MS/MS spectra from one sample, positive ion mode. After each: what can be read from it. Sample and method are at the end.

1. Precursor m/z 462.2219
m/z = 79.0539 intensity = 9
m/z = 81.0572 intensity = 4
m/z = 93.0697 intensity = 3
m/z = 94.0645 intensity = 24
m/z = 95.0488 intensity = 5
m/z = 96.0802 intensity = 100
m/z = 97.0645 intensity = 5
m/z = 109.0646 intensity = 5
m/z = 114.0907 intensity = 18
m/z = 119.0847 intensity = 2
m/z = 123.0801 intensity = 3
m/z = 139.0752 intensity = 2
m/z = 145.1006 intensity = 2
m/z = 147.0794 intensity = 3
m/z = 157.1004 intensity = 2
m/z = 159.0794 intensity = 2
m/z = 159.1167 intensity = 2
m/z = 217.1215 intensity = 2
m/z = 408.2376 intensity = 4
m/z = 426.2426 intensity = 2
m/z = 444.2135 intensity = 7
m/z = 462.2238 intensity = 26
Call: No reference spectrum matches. Candidate ion formulas, none certain: C21H37NO8P+ (85% of fragment height). The first would be C21H36NO8P as [M+H]+. Assuming C21H37NO8P+: fragment formulas: 114.0907 C6H12NO+, 109.0646 C7H9O+, 97.0645 C6H9O+, 96.0802 C6H10N+, 95.0488 C6H7O+, 94.0645 C6H8N+, 79.0539 C6H7+. Retention time: 307 s.

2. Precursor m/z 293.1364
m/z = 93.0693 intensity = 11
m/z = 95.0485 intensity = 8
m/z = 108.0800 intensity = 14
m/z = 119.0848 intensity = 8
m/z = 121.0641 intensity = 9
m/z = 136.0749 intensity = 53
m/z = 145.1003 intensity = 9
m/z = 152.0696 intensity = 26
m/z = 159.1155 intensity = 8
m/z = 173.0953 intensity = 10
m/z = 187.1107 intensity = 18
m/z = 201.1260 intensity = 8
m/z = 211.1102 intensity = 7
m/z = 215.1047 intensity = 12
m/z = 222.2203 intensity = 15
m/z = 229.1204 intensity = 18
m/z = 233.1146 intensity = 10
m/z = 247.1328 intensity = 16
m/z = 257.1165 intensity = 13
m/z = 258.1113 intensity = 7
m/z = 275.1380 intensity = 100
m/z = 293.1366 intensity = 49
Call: Composition C16H21O5+; not identified further. This scan alone may not settle the call. Much of the strong signal is not assigned to this ion. Retention time: 308 s.

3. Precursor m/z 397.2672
m/z = 95.0484 intensity = 5 label = C6H7O+
m/z = 107.0847 intensity = 4 label = C8H11+
m/z = 114.0905 intensity = 16 label = C6H12NO+
m/z = 119.0848 intensity = 4 label = C9H11+
m/z = 171.1154 intensity = 4 label = C13H15+
m/z = 173.0950 intensity = 4 label = C12H13O+
m/z = 177.0895 intensity = 4 label = C11H13O2+
m/z = 217.1214 intensity = 4 label = C14H17O2+ (loss of C7H20N2O3)
m/z = 273.1102 intensity = 6
m/z = 279.2413 intensity = 58 label = C17H31N2O+ (loss of C4H6O4)
m/z = 297.2517 intensity = 29 label = C17H33N2O2+ (loss of C4H4O3)
m/z = 315.1204 intensity = 5
m/z = 315.1574 intensity = 6
m/z = 333.1307 intensity = 7
m/z = 333.1678 intensity = 6
m/z = 343.1518 intensity = 5
m/z = 351.1415 intensity = 5
m/z = 361.1247 intensity = 4
m/z = 361.1607 intensity = 6
m/z = 379.1326 intensity = 7
m/z = 379.2567 intensity = 13 label = C21H35N2O4+ (loss of H2O)
m/z = 397.2667 intensity = 100 label = C21H37N2O5+ precursor
Call: C21H37N2O5+; most likely C21H36N2O5 as [M+H]+. No structure assigned. Retention time: 312 s.

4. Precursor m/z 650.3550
m/z = 87.0438 intensity = 11 label = C4H7O2+
m/z = 89.0594 intensity = 11 label = C4H9O2+
m/z = 95.0486 intensity = 6 label = C6H7O+
m/z = 103.0384 intensity = 62 label = C4H7O3+
m/z = 103.0747 intensity = 6 label = C5H11O2+
m/z = 117.0539 intensity = 100 label = C5H9O3+
m/z = 133.0859 intensity = 8 label = C6H13O3+
m/z = 147.0645 intensity = 6 label = C6H11O4+
m/z = 161.0799 intensity = 12 label = C7H13O4+
m/z = 235.1150 intensity = 5
m/z = 249.1327 intensity = 4
m/z = 250.1126 intensity = 4
m/z = 273.7037 intensity = 4
Call: Likely COC(=O)COCCOCCOCCOCCOCCOCCOCCOCCOCCOCCOCCOCC(=O)O (C27H52O16, [M+NH4]+). Likely class: Carboxylic acids and derivatives. Retention time: 313 s.
Structure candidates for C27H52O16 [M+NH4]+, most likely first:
- COC(=O)COCCOCCOCCOCCOCCOCCOCCOCCOCCOCCOCCOCC(=O)O (70%)
- something else (30%)

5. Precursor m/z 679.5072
m/z = 83.0852 intensity = 3 label = C6H11+
m/z = 100.1115 intensity = 26 label = C6H14N+
m/z = 127.0860 intensity = 2 label = C6H11N2O+
m/z = 128.0696 intensity = 3 label = C6H10NO2+
m/z = 139.0858 intensity = 3 label = C7H11N2O+
m/z = 140.0695 intensity = 2 label = C7H10NO2+
m/z = 182.1529 intensity = 9 label = C11H20NO+
m/z = 209.1636 intensity = 30 label = C12H21N2O+
m/z = 210.1476 intensity = 30 label = C12H20NO2+
m/z = 226.1905 intensity = 4 label = C12H24N3O+
m/z = 227.1743 intensity = 2 label = C12H23N2O2+
m/z = 228.1588 intensity = 3 label = C12H22NO3+
m/z = 309.2515 intensity = 2 label = C18H33N2O2+
m/z = 326.2780 intensity = 6 label = C18H36N3O2+
m/z = 336.2263 intensity = 6 label = C18H30N3O3+
m/z = 343.3059 intensity = 2
m/z = 435.3302 intensity = 5 label = C24H43N4O3+
m/z = 436.3164 intensity = 3
m/z = 452.3572 intensity = 6 label = C24H46N5O3+
m/z = 552.4460 intensity = 3
m/z = 661.4973 intensity = 13 label = C36H65N6O5+ (loss of H2O)
m/z = 679.5078 intensity = 100 label = C36H67N6O6+ precursor
Call: Tentatively O=C1CCCCC(=O)NCCCCCCNC(=O)CCCCC(=O)NCCCCCCNC(=O)CCCCC(=O)NCCCCCCN1 or a related isomer (C36H66N6O6, [M+H]+). Retention time: 315 s.
Structure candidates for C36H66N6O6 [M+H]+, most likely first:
- O=C1CCCCC(=O)NCCCCCCNC(=O)CCCCC(=O)NCCCCCCNC(=O)CCCCC(=O)NCCCCCCN1 (35%)
- something else (65%)

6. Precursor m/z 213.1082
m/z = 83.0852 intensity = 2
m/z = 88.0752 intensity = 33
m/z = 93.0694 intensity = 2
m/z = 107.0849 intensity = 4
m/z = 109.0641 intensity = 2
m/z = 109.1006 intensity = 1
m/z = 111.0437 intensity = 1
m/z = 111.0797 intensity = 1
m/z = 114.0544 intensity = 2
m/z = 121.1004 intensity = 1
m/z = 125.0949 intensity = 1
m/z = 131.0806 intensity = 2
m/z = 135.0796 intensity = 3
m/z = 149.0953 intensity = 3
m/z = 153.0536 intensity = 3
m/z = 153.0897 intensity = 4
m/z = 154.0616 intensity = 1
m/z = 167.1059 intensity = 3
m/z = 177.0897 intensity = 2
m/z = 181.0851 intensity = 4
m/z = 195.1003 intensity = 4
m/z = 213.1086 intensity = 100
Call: Composition C9H18NaO4+; not identified further. This ion alone may not settle the call. Retention time: 315 s.

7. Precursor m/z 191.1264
m/z = 91.0538 intensity = 2
m/z = 101.0591 intensity = 100 label = C5H9O2+ (loss of C4H10O2)
m/z = 105.0693 intensity = 3
m/z = 105.9623 intensity = 25
m/z = 107.0848 intensity = 2
m/z = 117.0689 intensity = 3
m/z = 131.0849 intensity = 7
m/z = 131.1059 intensity = 4
m/z = 135.0798 intensity = 3
m/z = 139.9812 intensity = 2
m/z = 145.0638 intensity = 2
m/z = 145.1003 intensity = 8
m/z = 149.0953 intensity = 3
m/z = 149.9519 intensity = 6
m/z = 163.1104 intensity = 2
m/z = 167.9624 intensity = 6
m/z = 167.9764 intensity = 3
m/z = 173.0587 intensity = 2
m/z = 173.0953 intensity = 2
Call: C9H19O4+; most likely C9H18O4 as [M+H]+. No structure assigned. Retention time: 317 s.
Structure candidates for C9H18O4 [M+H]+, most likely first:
- 1-(1-methoxypropan-2-yloxy)propan-2-yl acetate, COCC(C)OCC(C)OC(C)=O (11%)
- something else (89%)

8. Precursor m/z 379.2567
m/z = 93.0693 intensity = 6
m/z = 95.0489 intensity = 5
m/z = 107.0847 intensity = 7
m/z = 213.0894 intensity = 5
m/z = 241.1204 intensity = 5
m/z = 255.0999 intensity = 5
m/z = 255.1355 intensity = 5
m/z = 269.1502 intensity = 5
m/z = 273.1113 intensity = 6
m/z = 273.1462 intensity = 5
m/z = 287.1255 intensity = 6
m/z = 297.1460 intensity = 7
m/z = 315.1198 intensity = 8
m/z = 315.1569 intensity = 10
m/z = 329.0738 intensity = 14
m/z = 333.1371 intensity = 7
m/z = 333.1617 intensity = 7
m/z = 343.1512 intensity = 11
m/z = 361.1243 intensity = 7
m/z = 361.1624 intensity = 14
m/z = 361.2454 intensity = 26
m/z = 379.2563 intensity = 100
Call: Best ion formula, uncertain: C21H35N2O4+. This ion alone may not settle the call. Retention time: 319 s.

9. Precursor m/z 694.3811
m/z = 85.0279 intensity = 3
m/z = 87.0437 intensity = 10 label = C4H7O2+
m/z = 89.0595 intensity = 12 label = C4H9O2+
m/z = 91.8666 intensity = 2
m/z = 103.0384 intensity = 61 label = C4H7O3+
m/z = 103.0746 intensity = 4 label = C5H11O2+
m/z = 117.0539 intensity = 100 label = C5H9O3+
m/z = 121.0850 intensity = 3
m/z = 131.0695 intensity = 4 label = C6H11O3+
m/z = 133.0849 intensity = 9 label = C6H13O3+
m/z = 147.0644 intensity = 7 label = C6H11O4+
m/z = 161.0801 intensity = 13 label = C7H13O4+
m/z = 163.0731 intensity = 2
m/z = 235.1161 intensity = 5 label = C10H19O6+
m/z = 470.3169 intensity = 2
Call: Tentatively COC(=O)COCCOCCOCCOCCOCCOCCOCCOCCOCCOCCOCCOCCOCC(=O)O (C29H56O17, [M+NH4]+). Retention time: 320 s.
Structure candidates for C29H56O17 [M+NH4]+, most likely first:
- COC(=O)COCCOCCOCCOCCOCCOCCOCCOCCOCCOCCOCCOCCOCC(=O)O (62%)
- something else (38%)

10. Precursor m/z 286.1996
m/z = 93.0694 intensity = 16 label = C7H9+ (loss of C8H19NO4)
m/z = 107.0851 intensity = 37 label = C8H11+ (loss of C7H17NO4)
m/z = 119.0849 intensity = 18 label = C9H11+ (loss of C6H17NO4)
m/z = 123.0796 intensity = 16 label = C8H11O+ (loss of C7H17NO3)
m/z = 125.0590 intensity = 49 label = C7H9O2+ (loss of C8H19NO2)
m/z = 125.0955 intensity = 24 label = C8H13O+ (loss of C7H15NO3)
m/z = 127.0746 intensity = 19 label = C7H11O2+ (loss of C8H17NO2)
m/z = 147.0797 intensity = 17 label = C10H11O+ (loss of C5H17NO3)
m/z = 159.1162 intensity = 16 label = C12H15+ (loss of C3H13NO4)
m/z = 163.1110 intensity = 26
m/z = 165.0904 intensity = 16
m/z = 177.0902 intensity = 15
m/z = 177.1264 intensity = 38 label = C12H17O+ (loss of C3H11NO3)
m/z = 181.1209 intensity = 30 label = C11H17O2+ (loss of C4H11NO2)
m/z = 191.1057 intensity = 18 label = C12H15O2+ (loss of C3H13NO2)
m/z = 205.1217 intensity = 58 label = C13H17O2+ (loss of C2H11NO2)
m/z = 209.1158 intensity = 27 label = C12H17O3+ (loss of C3H11NO)
m/z = 223.1317 intensity = 87 label = C13H19O3+ (loss of C2H9NO)
m/z = 233.1152 intensity = 24
m/z = 241.1416 intensity = 100 label = C13H21O4+ (loss of C2H7N)
m/z = 251.1264 intensity = 68
m/z = 269.1364 intensity = 90
Call: Best ion formula, uncertain: C15H28NO4+. Retention time: 321 s.

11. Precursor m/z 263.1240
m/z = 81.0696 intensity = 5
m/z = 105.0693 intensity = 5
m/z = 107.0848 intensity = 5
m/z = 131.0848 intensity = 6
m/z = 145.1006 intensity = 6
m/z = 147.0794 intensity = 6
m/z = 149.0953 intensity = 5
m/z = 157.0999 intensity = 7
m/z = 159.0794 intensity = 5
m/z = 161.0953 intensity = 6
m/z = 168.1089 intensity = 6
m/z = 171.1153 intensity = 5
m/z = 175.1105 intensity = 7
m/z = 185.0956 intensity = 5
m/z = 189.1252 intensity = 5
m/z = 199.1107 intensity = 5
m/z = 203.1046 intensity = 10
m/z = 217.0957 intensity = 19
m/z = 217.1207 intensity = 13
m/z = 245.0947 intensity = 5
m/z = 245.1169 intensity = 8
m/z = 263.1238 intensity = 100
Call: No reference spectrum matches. Formula: undetermined. Neutral losses: C2H2O3 to 189.1252. Low-mass fragments fit 149.0953 C10H13O+, 107.0848 C8H11+, 105.0693 C8H9+, 81.0696 C6H9+. Retention time: 323 s.

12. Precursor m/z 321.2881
m/z = 84.0803 intensity = 8 label = C5H10N+
m/z = 98.0594 intensity = 8 label = C5H8NO+
m/z = 100.0751 intensity = 53 label = C5H10NO+
m/z = 117.1015 intensity = 100 label = C5H13N2O+
m/z = 119.0846 intensity = 7 label = C9H11+
m/z = 121.1003 intensity = 6 label = C9H13+
m/z = 129.1015 intensity = 20 label = C6H13N2O+ (loss of C14H24)
m/z = 159.1163 intensity = 7 label = C12H15+ (loss of C8H22N2O)
m/z = 171.1162 intensity = 6 label = C13H15+ (loss of C7H22N2O)
m/z = 183.1480 intensity = 20 label = C10H19N2O+ (loss of C10H18)
m/z = 185.1637 intensity = 40 label = C10H21N2O+ (loss of C10H16)
m/z = 215.1057 intensity = 7
m/z = 215.1414 intensity = 7
m/z = 251.2105 intensity = 14 label = C15H27N2O+ (loss of C5H10)
m/z = 253.2260 intensity = 68 label = C15H29N2O+ (loss of C5H8)
m/z = 257.1143 intensity = 7
m/z = 257.1519 intensity = 13
m/z = 275.1630 intensity = 7
m/z = 285.1469 intensity = 9
m/z = 303.1211 intensity = 9
m/z = 303.1574 intensity = 25
m/z = 321.2882 intensity = 60 label = C20H37N2O+ precursor
Call: Best ion formula, uncertain: C20H37N2O+. This scan alone may not settle the call. Retention time: 324 s.

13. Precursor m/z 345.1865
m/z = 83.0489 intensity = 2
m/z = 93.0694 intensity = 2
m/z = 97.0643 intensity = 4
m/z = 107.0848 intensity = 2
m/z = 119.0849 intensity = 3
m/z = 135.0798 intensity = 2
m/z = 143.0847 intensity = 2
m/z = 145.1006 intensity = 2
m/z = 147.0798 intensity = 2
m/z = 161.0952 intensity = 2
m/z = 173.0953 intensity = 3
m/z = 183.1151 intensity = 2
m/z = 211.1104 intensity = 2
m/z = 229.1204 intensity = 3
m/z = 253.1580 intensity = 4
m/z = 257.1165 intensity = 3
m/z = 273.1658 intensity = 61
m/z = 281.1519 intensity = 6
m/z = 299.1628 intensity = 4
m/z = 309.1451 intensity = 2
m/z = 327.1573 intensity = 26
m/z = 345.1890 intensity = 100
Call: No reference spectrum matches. Formula: undetermined. Low-mass fragments fit 119.0849 C9H11+, 97.0643 C6H9O+. Retention time: 325 s.

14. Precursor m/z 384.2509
m/z = 117.0540 intensity = 7 label = C5H9O3+
m/z = 131.0696 intensity = 6 label = C6H11O3+
m/z = 173.0951 intensity = 3 label = C12H13O+
m/z = 200.1422 intensity = 11 label = C14H18N+ (loss of C10H16O3)
m/z = 203.1049 intensity = 5 label = C13H15O2+ (loss of C11H19NO)
m/z = 214.1572 intensity = 6 label = C15H20N+ (loss of C9H14O3)
m/z = 215.1656 intensity = 27 label = C15H21N+•
m/z = 231.1003 intensity = 3 label = C14H15O3+ (loss of C10H19N)
m/z = 257.1530 intensity = 3
m/z = 285.1481 intensity = 3
m/z = 303.1209 intensity = 5
m/z = 303.1574 intensity = 6
m/z = 313.1404 intensity = 3
m/z = 321.1317 intensity = 4
m/z = 321.1671 intensity = 3
m/z = 331.1154 intensity = 4
m/z = 331.1528 intensity = 5
m/z = 349.1255 intensity = 9
m/z = 349.1630 intensity = 9
m/z = 367.1364 intensity = 8
m/z = 367.1742 intensity = 4
m/z = 384.2511 intensity = 100 label = C24H34NO3+ precursor
Call: Best ion formula, uncertain: C24H34NO3+. Retention time: 326 s.

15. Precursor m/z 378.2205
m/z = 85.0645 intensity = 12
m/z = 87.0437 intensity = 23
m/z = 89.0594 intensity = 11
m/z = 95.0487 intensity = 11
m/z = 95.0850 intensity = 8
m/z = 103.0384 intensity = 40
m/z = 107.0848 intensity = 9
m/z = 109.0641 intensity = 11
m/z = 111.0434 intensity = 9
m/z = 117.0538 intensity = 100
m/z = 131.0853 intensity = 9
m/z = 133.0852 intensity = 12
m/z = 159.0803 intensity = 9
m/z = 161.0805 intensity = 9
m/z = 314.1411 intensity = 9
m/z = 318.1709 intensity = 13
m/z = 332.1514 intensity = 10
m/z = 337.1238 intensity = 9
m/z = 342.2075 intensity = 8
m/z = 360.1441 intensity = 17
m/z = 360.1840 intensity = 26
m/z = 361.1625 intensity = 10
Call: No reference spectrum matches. Candidate ion formulas, none certain: C16H32N3O7+ (56% of fragment height). Low-mass fragments fit 133.0852 C6H13O3+, 117.0538 C5H9O3+, 111.0434 C6H7O2+, 109.0641 C7H9O+, 107.0848 C8H11+, 103.0384 C4H7O3+, 95.0850 C7H11+, 95.0487 C6H7O+, 89.0594 C4H9O2+, 87.0437 C4H7O2+, 85.0645 C5H9O+. Retention time: 327 s.

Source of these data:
Source given for the study: environmental samples
Instrument: Q Exactive
Preparation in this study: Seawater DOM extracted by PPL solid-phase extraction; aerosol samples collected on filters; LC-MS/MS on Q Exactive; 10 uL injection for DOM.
This injection: extract: PPL solid-phase extraction; bloom: 3; material: seawater dissolved organic matter; setting: BEAST 2018 mesocosm experiment
Study: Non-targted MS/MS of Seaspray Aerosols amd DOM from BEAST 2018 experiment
